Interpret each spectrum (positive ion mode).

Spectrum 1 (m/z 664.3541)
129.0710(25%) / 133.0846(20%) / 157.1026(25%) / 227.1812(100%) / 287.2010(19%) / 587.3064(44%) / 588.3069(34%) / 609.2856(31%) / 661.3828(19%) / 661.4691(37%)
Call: Best ion formula, uncertain: C31H54NO14+. Another ion of the same compound would help confirm this. Observed at 5.7 min.

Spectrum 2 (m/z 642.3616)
339.2896(100%) (C21H39O3+) / 340.2912(24%) / 480.3107(74%) (C30H42NO4+) / 522.3194(45%) (C30H45NNaO5+) / 558.3188(18%) / 588.3312(19%) / 606.3353(37%) / 624.3466(71%) / 625.3562(41%) (C34H52NNaO8+•) / 642.3647(72%) (C34H53NNaO9+ (precursor))
Call: Best ion formula, uncertain: C34H53NNaO9+. Confidence 0.53. Observed at 5.8 min.

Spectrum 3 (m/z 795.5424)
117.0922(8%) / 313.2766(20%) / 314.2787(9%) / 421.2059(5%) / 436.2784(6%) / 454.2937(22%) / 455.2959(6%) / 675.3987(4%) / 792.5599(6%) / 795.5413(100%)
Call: Best ion formula, uncertain: C39H80NaO14+. Another ion of the same compound would help confirm this. Observed at 5.8 min.

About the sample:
Organism or sample type: Homo sapiens
Instrument: maXis
Study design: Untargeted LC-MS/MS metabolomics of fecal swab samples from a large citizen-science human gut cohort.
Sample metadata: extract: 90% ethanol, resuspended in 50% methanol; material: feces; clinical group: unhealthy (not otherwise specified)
Title: AmericanGut3K dataset
